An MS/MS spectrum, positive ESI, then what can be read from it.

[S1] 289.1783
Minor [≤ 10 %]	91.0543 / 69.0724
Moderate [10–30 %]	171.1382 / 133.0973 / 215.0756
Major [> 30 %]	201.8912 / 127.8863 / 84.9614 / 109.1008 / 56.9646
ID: By mass alone: 109.1008 C8H13+, 91.0543 C7H7+. No confident formula. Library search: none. tR 1463 s.

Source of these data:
Source given for the study: vinegar
Instrument: Agilent 5977B,  TripleTOF5600
Material: commercial vinegar
Title: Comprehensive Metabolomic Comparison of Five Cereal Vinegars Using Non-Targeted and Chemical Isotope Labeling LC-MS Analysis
Tags: GC-MS, LC-MS
